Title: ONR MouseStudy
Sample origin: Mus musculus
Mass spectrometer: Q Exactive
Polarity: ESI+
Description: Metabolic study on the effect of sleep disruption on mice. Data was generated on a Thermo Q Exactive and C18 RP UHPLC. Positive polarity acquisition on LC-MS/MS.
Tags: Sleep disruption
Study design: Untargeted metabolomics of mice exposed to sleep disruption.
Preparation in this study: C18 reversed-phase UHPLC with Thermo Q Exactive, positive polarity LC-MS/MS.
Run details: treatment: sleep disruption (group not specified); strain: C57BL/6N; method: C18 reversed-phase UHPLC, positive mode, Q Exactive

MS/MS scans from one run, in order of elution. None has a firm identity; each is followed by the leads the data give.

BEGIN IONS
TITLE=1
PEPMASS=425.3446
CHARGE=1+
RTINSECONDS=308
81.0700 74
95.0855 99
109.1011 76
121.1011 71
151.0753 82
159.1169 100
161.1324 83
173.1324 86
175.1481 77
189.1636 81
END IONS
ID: Fragments with one fitting formula: 173.1324 C13H17+, 161.1324 C12H17+, 159.1169 C12H15+, 109.1011 C8H13+, 95.0855 C7H11+, 81.0700 C6H9+.

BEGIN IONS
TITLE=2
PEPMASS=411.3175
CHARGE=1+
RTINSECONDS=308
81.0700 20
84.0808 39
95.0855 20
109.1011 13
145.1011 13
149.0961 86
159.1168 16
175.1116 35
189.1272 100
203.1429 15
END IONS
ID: Fragments with one fitting formula: 159.1168 C12H15+, 145.1011 C11H13+, 109.1011 C8H13+, 95.0855 C7H11+, 84.0808 C5H10N+, 81.0700 C6H9+. Possible markers: 84.0808 (lysine or pipecolate immonium).

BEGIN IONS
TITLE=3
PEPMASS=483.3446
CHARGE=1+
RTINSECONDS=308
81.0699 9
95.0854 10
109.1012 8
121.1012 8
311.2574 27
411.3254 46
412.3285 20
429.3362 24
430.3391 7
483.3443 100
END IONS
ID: Fragments with one fitting formula: 109.1012 C8H13+, 95.0854 C7H11+, 81.0699 C6H9+.

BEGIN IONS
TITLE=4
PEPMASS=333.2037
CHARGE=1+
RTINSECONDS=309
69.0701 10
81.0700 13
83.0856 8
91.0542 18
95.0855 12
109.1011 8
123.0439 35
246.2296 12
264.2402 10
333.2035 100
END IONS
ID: C18H30NaO4+; most likely C18H30O4 as [M+Na]+. No structure assigned. A better scan would help confirm this. Confidence 0.91.
Peak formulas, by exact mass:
- 333.2035 = C18H30NaO4+ (precursor)
- 123.0439 = C7H7O2+
- 109.1011 = C8H13+
- 95.0855 = C7H11+
- 91.0542 = C7H7+
- 83.0856 = C6H11+
- 81.0700 = C6H9+
- 69.0701 = C5H9+

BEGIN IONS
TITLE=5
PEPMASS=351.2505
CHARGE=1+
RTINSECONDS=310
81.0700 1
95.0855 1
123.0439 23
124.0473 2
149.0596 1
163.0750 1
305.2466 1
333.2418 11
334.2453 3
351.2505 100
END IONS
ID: Best ion formula, uncertain: C21H35O4+. A better scan would help confirm this. Confidence 0.79.
Peak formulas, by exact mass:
- 351.2505 = C21H35O4+ (precursor)
- 333.2418 = C21H33O3+ (loss of H2O)
- 149.0596 = C9H9O2+
- 123.0439 = C7H7O2+
- 95.0855 = C7H11+
- 81.0700 = C6H9+
